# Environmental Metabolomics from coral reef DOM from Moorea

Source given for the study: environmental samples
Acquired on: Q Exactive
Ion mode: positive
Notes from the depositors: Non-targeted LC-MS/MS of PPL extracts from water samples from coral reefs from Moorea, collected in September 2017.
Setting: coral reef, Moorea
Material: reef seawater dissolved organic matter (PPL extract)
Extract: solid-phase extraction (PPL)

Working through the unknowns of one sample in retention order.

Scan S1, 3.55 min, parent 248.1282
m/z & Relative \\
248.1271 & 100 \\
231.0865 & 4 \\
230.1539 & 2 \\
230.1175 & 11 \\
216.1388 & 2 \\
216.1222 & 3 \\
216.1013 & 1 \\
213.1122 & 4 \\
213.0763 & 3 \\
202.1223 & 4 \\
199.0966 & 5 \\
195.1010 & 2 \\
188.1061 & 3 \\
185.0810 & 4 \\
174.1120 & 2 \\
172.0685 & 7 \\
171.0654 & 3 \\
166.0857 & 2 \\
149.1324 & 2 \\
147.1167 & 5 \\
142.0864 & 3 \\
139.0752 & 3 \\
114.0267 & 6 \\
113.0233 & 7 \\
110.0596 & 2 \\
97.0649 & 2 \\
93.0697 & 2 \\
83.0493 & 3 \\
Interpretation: By mass alone: 149.1324 C11H17+, 147.1167 C11H15+, 142.0864 C7H12NO2+, 113.0233 C5H5O3+, 110.0596 C6H8NO+, 97.0649 C6H9O+, 93.0697 C7H9+, 83.0493 C5H7O+.

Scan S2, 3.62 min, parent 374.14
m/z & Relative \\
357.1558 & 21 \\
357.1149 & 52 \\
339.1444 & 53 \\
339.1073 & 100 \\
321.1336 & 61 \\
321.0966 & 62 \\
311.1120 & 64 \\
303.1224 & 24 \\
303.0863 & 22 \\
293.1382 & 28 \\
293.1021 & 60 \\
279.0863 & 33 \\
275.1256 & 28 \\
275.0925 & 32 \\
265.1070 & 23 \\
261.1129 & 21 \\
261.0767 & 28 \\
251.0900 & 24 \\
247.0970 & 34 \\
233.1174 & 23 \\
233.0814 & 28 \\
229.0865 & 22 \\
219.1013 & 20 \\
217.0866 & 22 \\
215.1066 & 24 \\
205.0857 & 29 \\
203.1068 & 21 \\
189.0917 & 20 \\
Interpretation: Likely calcium adduct ion: CaC16H29NO4Cl+. Confidence 0.71.

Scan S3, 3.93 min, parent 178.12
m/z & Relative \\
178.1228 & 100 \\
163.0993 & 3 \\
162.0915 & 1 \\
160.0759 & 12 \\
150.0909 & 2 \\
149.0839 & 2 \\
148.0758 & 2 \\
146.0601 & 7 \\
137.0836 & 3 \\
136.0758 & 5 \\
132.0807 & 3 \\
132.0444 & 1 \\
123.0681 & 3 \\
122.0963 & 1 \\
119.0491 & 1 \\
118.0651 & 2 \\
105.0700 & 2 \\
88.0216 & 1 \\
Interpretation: By mass alone: 132.0807 C9H10N+, 122.0963 C8H12N+, 118.0651 C8H8N+.

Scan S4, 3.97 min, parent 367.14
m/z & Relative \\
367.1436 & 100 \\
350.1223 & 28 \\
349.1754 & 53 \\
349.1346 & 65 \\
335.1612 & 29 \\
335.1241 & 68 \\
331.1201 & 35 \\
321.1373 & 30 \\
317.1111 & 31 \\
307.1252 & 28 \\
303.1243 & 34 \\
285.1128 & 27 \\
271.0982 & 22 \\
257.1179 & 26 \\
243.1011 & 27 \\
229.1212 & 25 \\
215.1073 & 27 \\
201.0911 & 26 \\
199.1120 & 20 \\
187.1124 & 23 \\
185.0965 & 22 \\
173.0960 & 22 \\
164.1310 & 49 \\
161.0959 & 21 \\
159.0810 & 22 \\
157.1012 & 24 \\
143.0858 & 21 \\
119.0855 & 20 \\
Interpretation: By mass alone: 157.1012 C12H13+, 143.0858 C11H11+, 119.0855 C9H11+.

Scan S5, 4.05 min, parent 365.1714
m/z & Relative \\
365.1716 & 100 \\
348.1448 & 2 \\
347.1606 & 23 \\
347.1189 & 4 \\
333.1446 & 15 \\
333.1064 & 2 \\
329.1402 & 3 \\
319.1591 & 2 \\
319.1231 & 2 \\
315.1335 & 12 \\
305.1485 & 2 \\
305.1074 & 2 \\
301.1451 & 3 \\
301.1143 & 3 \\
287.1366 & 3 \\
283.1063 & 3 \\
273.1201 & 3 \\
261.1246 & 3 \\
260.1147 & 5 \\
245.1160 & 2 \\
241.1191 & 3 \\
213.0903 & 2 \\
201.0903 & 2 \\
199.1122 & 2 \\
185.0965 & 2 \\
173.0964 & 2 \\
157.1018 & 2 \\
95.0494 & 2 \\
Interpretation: By mass alone: 157.1018 C12H13+, 95.0494 C6H7O+.

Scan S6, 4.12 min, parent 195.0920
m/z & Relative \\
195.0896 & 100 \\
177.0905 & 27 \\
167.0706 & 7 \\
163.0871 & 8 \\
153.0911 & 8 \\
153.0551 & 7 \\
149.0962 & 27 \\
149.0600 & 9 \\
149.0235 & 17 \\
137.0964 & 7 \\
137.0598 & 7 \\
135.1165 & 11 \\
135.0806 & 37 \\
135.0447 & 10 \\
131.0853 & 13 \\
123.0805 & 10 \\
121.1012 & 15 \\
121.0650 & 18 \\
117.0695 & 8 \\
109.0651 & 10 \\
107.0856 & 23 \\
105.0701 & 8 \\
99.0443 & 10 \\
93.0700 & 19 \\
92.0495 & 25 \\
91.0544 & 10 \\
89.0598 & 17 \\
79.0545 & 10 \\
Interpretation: By mass alone: 135.1165 C10H15+, 131.0853 C10H11+, 121.1012 C9H13+, 117.0695 C9H9+, 107.0856 C8H11+, 105.0701 C8H9+, 93.0700 C7H9+, 91.0544 C7H7+, 79.0545 C6H7+. Often a marker: 91.0544 (benzyl or tropylium); isomers are possible.

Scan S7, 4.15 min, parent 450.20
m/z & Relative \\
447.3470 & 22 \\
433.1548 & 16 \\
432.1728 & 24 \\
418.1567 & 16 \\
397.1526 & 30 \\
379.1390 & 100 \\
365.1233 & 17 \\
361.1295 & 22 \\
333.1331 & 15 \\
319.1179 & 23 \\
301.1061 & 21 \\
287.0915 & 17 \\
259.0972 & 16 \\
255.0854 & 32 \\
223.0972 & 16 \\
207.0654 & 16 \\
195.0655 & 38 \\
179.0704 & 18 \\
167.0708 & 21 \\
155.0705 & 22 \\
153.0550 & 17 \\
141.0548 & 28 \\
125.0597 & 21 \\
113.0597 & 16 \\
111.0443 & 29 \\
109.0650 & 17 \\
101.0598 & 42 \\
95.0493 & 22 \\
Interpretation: By mass alone: 167.0708 C9H11O3+, 155.0705 C8H11O3+, 153.0550 C8H9O3+, 141.0548 C7H9O3+, 125.0597 C7H9O2+, 113.0597 C6H9O2+, 111.0443 C6H7O2+, 109.0650 C7H9O+, 101.0598 C5H9O2+, 95.0493 C6H7O+.

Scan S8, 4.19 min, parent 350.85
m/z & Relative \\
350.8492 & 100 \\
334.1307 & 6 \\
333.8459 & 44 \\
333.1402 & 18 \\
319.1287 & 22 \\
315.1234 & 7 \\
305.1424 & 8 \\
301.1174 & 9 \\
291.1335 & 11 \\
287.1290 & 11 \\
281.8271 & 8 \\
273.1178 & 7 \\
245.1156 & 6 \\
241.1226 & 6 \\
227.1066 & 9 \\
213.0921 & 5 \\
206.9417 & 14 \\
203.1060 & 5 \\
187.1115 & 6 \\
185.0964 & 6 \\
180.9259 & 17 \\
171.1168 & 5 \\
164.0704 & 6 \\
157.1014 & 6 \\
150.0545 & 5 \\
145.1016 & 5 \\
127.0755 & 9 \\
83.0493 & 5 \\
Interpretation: By mass alone: 145.1016 C11H13+, 127.0755 C7H11O2+, 83.0493 C5H7O+.

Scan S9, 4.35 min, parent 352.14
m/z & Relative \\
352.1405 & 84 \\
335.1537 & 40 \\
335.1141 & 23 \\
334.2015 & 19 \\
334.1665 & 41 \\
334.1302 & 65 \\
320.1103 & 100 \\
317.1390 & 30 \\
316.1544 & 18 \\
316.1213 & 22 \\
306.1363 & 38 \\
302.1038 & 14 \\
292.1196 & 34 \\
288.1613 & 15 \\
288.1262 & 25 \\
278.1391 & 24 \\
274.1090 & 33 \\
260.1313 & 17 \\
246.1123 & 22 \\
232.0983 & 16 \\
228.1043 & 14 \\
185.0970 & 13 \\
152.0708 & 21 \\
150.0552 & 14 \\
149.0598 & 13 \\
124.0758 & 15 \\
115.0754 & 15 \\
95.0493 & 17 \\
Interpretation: By mass alone: 152.0708 C8H10NO2+, 124.0758 C7H10NO+, 115.0754 C6H11O2+, 95.0493 C6H7O+.

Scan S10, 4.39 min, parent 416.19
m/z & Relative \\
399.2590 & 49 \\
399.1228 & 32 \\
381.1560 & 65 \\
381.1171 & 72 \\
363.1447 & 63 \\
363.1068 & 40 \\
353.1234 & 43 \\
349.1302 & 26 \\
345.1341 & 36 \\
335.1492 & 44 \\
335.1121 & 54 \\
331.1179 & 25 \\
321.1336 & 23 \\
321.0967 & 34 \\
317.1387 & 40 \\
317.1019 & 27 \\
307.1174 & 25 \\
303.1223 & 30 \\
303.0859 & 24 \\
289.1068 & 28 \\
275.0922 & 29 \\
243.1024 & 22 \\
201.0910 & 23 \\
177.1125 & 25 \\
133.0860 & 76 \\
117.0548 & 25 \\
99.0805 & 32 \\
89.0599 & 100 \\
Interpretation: By mass alone: 133.0860 C6H13O3+, 117.0548 C5H9O3+, 99.0805 C6H11O+, 89.0599 C4H9O2+. Often a marker: 133.0860 (polyethylene glycol unit), 89.0599 (polyethylene glycol unit); isomers are possible.

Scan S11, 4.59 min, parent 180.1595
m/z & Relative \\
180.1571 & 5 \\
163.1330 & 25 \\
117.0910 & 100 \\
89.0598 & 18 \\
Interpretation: By mass alone: 163.1330 C8H19O3+.

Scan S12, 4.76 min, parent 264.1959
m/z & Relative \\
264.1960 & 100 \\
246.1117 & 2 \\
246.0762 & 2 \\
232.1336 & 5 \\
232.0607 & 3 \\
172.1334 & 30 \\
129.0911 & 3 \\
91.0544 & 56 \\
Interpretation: By mass alone: 172.1334 C9H18NO2+, 129.0911 C7H13O2+, 91.0544 C7H7+. Often a marker: 91.0544 (benzyl or tropylium); isomers are possible.

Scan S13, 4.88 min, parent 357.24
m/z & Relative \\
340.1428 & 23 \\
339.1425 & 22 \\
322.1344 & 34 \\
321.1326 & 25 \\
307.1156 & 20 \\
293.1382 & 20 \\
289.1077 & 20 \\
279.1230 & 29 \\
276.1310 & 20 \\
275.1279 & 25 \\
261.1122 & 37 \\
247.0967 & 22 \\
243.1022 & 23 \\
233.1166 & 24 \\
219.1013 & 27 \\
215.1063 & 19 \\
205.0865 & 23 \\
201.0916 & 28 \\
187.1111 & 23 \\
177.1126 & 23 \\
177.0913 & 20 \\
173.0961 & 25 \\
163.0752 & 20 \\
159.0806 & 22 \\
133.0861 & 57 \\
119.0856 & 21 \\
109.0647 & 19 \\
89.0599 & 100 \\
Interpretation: By mass alone: 133.0861 C6H13O3+, 119.0856 C9H11+, 109.0647 C7H9O+, 89.0599 C4H9O2+. Often a marker: 133.0861 (polyethylene glycol unit), 89.0599 (polyethylene glycol unit); isomers are possible.

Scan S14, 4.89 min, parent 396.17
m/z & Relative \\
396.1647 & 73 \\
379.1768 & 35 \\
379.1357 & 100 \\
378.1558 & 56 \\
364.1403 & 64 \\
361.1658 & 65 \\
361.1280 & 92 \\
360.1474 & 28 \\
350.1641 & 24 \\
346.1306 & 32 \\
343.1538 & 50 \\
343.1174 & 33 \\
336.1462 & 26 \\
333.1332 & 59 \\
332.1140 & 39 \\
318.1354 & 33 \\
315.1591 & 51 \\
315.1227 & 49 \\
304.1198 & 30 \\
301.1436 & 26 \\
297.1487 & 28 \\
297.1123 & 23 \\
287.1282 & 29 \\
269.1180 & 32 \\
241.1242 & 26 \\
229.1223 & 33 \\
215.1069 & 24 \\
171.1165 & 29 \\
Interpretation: Likely metal adduct ion. Confidence 0.68.

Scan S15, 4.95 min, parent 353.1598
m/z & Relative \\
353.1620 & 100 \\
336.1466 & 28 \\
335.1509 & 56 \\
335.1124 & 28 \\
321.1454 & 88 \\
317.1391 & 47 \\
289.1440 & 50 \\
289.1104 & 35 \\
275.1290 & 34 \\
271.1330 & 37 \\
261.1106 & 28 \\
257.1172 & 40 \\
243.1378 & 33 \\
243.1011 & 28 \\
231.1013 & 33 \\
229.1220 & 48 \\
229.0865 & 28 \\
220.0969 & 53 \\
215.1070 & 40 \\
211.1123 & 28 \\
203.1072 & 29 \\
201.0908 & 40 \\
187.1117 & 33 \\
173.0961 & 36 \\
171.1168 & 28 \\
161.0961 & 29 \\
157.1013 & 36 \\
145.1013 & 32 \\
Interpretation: By mass alone: 171.1168 C13H15+, 157.1013 C12H13+, 145.1013 C11H13+.
